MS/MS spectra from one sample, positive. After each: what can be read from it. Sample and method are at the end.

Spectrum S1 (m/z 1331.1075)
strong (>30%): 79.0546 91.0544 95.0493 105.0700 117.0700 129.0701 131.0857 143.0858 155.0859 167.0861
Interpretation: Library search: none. No formula scored well. Low-mass fragments fit 155.0859 C12H11+, 143.0858 C11H11+, 131.0857 C10H11+, 129.0701 C10H9+, 117.0700 C9H9+, 105.0700 C8H9+, 91.0544 C7H7+, 79.0546 C6H7+. Commonly read as 91.0544 (benzyl or tropylium), though other structures fit. Retention 4.6 min.

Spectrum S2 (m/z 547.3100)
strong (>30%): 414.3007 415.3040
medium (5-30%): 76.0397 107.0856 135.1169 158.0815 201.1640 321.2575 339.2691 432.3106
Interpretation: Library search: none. No formula scored well. Low-mass fragments fit 135.1169 C10H15+, 107.0856 C8H11+, 76.0397 C2H6NO2+. Retention 3.0 min.

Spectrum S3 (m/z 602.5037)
strong (>30%): 81.0702 [C6H9+] 97.1011 [C7H13+] 125.0965 [C8H13O+] 189.1123 [C9H17O4+] 227.1282 [C12H19O4+] 245.1382 [C12H21O5+] 397.3663 [C25H49O3+] 567.4626 [C34H63O6+ (H2O + NH3 lost)]
medium (5-30%): 57.0705 [C4H9+] 83.0857 [C6H11+]
Interpretation: Ion formula probably C34H68NO7+. Retention 6.2 min.

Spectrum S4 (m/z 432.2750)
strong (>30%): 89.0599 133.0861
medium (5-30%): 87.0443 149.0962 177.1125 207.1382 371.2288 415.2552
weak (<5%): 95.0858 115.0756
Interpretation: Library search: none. Candidate ion formulas, none certain: C25H38NO5+ 0.50. Low-mass fragments fit 89.0599 C4H9O2+, 87.0443 C4H7O2+. Commonly read as 89.0599 (polyethylene glycol unit), though other structures fit. Retention 1.8 min.

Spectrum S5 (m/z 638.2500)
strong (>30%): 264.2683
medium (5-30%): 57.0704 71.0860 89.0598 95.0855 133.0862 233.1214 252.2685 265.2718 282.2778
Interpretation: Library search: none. Candidate ion formulas, none certain: C23H44NO19+ 0.35. Low-mass fragments fit 95.0855 C7H11+, 89.0598 C4H9O2+, 71.0860 C5H11+, 57.0704 C4H9+. Commonly read as 89.0598 (polyethylene glycol unit), though other structures fit. Retention 5.6 min.

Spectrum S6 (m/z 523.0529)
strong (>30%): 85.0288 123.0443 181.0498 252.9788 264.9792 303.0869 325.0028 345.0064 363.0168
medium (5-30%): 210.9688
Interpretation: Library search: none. Candidate ion formulas, none certain: C20H20NaO13S+ 0.15. Low-mass fragments fit 85.0288 C4H5O2+. Retention 1.5 min.

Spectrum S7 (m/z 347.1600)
strong (>30%): 147.0440 [C9H7O2+] 167.0704 [C9H11O3+] 175.0757 [C11H11O2+] 181.0861 [C10H13O3+] 211.0756 [C14H11O2+]
medium (5-30%): 137.0601 [C8H9O2+] 149.0602 [C9H9O2+] 212.0792 253.0848 [C16H13O3+ (C2H10N2O2 lost)] 301.1076 [C17H17O5+ (CH6N2 lost)]
Interpretation: Ion formula probably C18H23N2O5+. (p = 0.55). Retention 1.9 min.

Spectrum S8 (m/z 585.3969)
strong (>30%): 89.0598 [C4H9O2+] 133.0860 [C6H13O3+] 585.3975 [C30H58NaO9+ precursor]
medium (5-30%): 57.0704 [C4H9+] 59.0496 [C3H7O+] 71.0859 [C5H11+] 85.1014 [C6H13+] 103.0754 [C5H11O2+] 177.1125 [C8H17O4+]
weak (<5%): 87.0442 [C4H7O2+]
Interpretation: Ion formula probably C30H58NaO9+. This spectrum alone may not be enough to confirm it. (p = 0.68). Retention 5.0 min.
Possible structures for C30H58O9 [M+Na]+ (probability): CCCCCCCCCCCCCCCCCC(=O)OCCOCCOCCOCCOCCOCC(=O)O (0.41); not listed (0.59)

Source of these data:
Organism: Homo sapiens
Acquired on: Q Exactive
Study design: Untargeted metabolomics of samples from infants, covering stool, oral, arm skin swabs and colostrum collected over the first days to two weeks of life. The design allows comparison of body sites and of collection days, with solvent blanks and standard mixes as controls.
Run details: material: feces; method: C18 reverse phase, positive ESI, Q Exactive; time: day 6; extract: ethanol-water (9:1)
